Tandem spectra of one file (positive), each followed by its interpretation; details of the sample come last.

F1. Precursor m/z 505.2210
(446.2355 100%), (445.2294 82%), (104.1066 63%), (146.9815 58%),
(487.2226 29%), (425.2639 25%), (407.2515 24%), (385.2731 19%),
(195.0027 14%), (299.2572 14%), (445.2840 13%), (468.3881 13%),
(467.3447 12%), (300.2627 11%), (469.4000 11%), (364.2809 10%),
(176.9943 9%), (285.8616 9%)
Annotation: Neutral losses: SO3 to 425.2639. Small ions: 104.1066 C5H14NO+. Formula: undetermined. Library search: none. RT = 6.7 min

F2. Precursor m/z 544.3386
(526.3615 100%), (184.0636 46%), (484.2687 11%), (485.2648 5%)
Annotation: Composition C28H51NO7P+; not identified further. This scan alone may not settle the call. Much of the strong signal is not assigned to this ion. RT = 6.6 min

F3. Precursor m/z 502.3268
(443.2805 100%) "C23H42NO5P+•", (484.2957 49%) "C26H45O6P+•", (361.2833 17%), (485.3284 7%)
Annotation: Likely the lipid LPC O-18:4 (C26H48NO6P, [M+H]+). This scan alone may not settle the call. RT = 6.8 min

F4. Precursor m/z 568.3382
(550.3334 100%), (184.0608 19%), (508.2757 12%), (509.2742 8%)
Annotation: Composition C30H51NO7P+; not identified further. This scan alone may not settle the call. RT = 6.6 min

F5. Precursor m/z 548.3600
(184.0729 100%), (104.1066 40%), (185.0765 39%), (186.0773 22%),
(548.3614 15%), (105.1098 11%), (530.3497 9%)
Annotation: A weak lead: LPC 20:3, C28H52NO7P, [M+H]+. The selected precursor is its M+2 isotope peak. RT = 7.2 min

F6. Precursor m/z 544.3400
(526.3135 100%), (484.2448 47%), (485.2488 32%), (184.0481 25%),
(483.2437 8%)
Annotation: Best ion formula, uncertain: C28H51NO7P+. This scan alone may not settle the call. Much of the strong signal is not assigned to this ion. RT = 6.9 min

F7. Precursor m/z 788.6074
(173.1533 100%) "C10H21O2+", (117.0907 40%) "C6H13O2+", (115.1114 39%) "C7H15O+", (175.1326 6%) "C9H19O3+",
(115.0750 5%) "C6H11O2+", (231.1949 4%) "C13H27O3+"
Annotation: Likely formula C40H82O13 ([M+NH4]+, ion C40H86NO13+). Class: Organooxygen compounds. RT = 7.0 min.
Candidates for C40H82O13 [M+NH4]+, with the chance of each: CCCCOCC(C)OCC(C)OCC(C)OCC(C)OCC(C)OCC(C)OCC(C)OCC(C)OCC(C)OCC(C)OCC(C)OCC(C)O, p=49%; CCCCOC(C)COC(C)COC(C)COC(C)COC(C)COC(C)COC(C)COC(C)COC(C)COC(C)COC(C)COC(C)CO, p=15%; not listed, p=36%

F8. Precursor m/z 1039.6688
(184.0731 100%) "C5H15NO4P+", (520.3396 81%), (104.1067 57%) "C5H14NO+", (521.3421 22%),
(502.3293 17%), (185.0767 4%), (503.3329 4%)
Annotation: Best ion formula, uncertain: C52H101N2O14P2+. Class: Glycerophospholipids. RT = 6.8 min

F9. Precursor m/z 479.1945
(273.0286 100%) "C7H15O7P2+", (117.0098 50%), (127.0153 47%) "C2H8O4P+", (147.0205 42%) "C5H8O3P+",
(179.0467 29%) "C6H12O4P+", (243.0180 27%) "C6H13O6P2+", (209.0572 23%) "C7H14O5P+", (353.1875 20%) "C19H30O4P+",
(479.1949 18%) "C21H37O8P2+ precursor", (227.0679 13%), (323.1768 12%) "C18H28O3P+", (195.0416 10%) "C6H12O5P+",
(211.0518 9%) "C10H12O3P+", (206.9816 5%) "C2H9O7P2+", (165.0310 4%) "C5H10O4P+", (159.0204 4%) "C6H8O3P+"
Annotation: Likely formula C21H36O8P2 ([M+H]+, ion C21H37O8P2+). RT = 6.4 min.
Candidates for C21H36O8P2 [M+H]+, with the chance of each: COP(=O)(OC)OCC1(CO)COP(Oc2ccc(C(C)(C)C)cc2C(C)(C)C)OC1 (in silico), p=13%; not listed, p=87%

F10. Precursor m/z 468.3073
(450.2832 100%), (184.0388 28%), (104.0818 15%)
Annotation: Best ion formula, uncertain: C22H47NO7P+. Much of the strong signal is not assigned to this ion. RT = 6.3 min

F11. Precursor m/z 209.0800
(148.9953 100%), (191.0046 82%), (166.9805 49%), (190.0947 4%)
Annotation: Best ion formula, uncertain: C11H13O4+. Much of the strong signal is not assigned to this ion. RT = 6.5 min

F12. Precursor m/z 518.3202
(459.2477 100%) "C21H41NaO7P+ (loss of C3H9N)", (146.9816 99%) "C2H5NaO4P+", (313.2733 72%) "C19H37O3+", (518.3216 21%) "C24H50NNaO7P+ precursor"
Annotation: A weak lead: LPC 16:0, C24H50NO7P, [M+Na]+. RT = 7.2 min

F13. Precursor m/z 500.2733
(457.2315 100%) "C21H39NaO7P+ (loss of C2H5N)", (439.2210 14%) "C21H37NaO6P+ (loss of C2H7NO)", (337.2731 8%) "C21H37O3+"
Annotation: A weak lead: LPE 18:2, C23H44NO7P, [M+Na]+. RT = 7.0 min

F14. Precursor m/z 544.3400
(184.0730 100%) "C5H15NO4P+", (104.1066 65%) "C5H14NO+", (485.2536 62%), (544.3364 31%) "C28H51NO7P+ precursor",
(484.2514 28%), (105.1100 9%), (526.3282 7%) "C28H49NO6P+ (loss of H2O)", (146.9813 4%)
Annotation: Likely the lipid LPC 20:4 (C28H50NO7P, [M+H]+). RT = 6.9 min

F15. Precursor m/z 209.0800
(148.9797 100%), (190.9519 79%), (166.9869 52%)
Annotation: Best ion formula, uncertain: C11H13O4+. This scan alone may not settle the call. Much of the strong signal is not assigned to this ion. RT = 6.2 min

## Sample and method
Species: Homo sapiens
Instrument: LTQ Velos ETD
Preparation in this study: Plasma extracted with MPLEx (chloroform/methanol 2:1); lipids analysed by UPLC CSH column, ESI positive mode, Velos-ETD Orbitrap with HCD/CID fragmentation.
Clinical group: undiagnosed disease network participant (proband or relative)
Method: LC-MS/MS lipidomics, positive mode
Material: blood plasma
Dataset: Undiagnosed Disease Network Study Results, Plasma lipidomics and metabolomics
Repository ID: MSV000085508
